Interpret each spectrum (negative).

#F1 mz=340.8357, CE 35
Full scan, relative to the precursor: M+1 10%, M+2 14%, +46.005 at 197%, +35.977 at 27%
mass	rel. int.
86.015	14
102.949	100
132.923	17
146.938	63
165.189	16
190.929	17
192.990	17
Likely inorganic or metal-containing ion. Estimated probability 0.80. RT 0.1 min.

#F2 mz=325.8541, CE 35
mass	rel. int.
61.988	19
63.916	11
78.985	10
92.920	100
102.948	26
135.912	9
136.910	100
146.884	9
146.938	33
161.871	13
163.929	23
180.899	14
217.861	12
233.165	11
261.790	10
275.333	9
Likely inorganic or metal-containing ion. Estimated probability 0.80. RT 0.1 min.

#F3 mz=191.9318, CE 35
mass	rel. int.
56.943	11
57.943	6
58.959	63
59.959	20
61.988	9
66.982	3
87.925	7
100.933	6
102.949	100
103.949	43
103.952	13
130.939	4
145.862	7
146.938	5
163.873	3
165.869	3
Likely inorganic or metal-containing ion. Estimated probability 0.80. The spectrum may be mixed. RT 0.1 min.

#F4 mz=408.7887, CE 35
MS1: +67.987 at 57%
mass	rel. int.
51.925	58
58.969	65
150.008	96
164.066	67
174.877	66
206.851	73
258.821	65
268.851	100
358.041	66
Likely inorganic or metal-containing ion. Estimated probability 0.65. RT 0.1 min.

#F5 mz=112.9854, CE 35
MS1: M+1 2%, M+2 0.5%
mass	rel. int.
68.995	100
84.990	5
Likely Trifluoroacetic acid, O=C(O)C(F)(F)F (C2HF3O2, [M-H]-). Likely class: Carboxylic acids and derivatives. Estimated probability 0.81. RT 0.1 min.
Structure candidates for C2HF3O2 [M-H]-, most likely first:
  Trifluoroacetic acid, O=C(O)C(F)(F)F (0.81)
  not listed (0.19)
Peak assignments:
  m/z 68.995 CF3-
  m/z 84.990 CF3O-

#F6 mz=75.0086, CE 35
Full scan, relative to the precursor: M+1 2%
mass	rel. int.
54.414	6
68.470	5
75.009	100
Ion formula C2H3O3-; adduct and structure open. A better scan would help confirm this. RT 0.1 min.

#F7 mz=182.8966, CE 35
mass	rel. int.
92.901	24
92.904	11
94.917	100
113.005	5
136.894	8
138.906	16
Likely inorganic or metal-containing ion. Estimated probability 0.80. RT 0.1 min.

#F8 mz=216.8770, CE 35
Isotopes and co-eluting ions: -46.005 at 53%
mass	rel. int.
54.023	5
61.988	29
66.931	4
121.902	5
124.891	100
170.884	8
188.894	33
Likely inorganic or metal-containing ion. Estimated probability 0.80. RT 0.1 min.

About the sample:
Source: Vibrio cholerae
MS platform: Thermo Fusion Orbitrap
Material: bacterial cells
Method: rp neg
Strain: N16961 background
Genotype: wild type
This injection: sample source: Bacterial origin
Project: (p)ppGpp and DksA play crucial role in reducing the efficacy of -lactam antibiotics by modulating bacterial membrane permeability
